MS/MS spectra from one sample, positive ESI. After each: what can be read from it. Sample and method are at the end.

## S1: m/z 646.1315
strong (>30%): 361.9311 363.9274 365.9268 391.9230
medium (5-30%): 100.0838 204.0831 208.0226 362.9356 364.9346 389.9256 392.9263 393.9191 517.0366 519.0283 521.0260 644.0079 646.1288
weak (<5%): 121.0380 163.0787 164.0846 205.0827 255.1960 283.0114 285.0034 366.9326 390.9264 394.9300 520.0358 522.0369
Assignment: Reads as inorganic or metal-containing ion. Estimated probability 0.80. Retention 2.9 min.

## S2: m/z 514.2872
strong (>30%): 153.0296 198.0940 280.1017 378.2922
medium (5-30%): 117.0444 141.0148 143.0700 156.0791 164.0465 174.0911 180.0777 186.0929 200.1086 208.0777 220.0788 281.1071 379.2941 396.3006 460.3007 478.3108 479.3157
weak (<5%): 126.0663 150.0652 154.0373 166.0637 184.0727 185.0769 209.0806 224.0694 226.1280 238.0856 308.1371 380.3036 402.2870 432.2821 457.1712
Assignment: Fragments with one fitting formula: 153.0296 C6H5N2O3+, 143.0700 C7H11O3+, 117.0444 C7H5N2+. Retention 4.0 min.

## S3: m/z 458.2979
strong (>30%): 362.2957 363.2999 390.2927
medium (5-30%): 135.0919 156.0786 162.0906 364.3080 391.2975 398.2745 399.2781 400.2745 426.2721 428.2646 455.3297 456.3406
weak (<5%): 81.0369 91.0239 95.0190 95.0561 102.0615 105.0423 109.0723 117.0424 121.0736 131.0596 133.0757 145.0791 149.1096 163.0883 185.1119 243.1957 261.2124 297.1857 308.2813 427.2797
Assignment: Losses from the precursor: CH4O to 426.2721. Fragments with one fitting formula: 135.0919 C8H11N2+. Retention 4.9 min.

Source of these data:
Species: Moorena bouillonii
Instrument: impact HD
Run details: setting: Guam; material: cyanobacterial biomass; extract: dichloromethane-methanol (2:1); latitude and longitude as deposited: 13.44 N, 144.64 E; shrimp association: shrimp
Data set: Moorena bouillonii extracts
Tags: Cyanobacterium, Moorena bouillonii
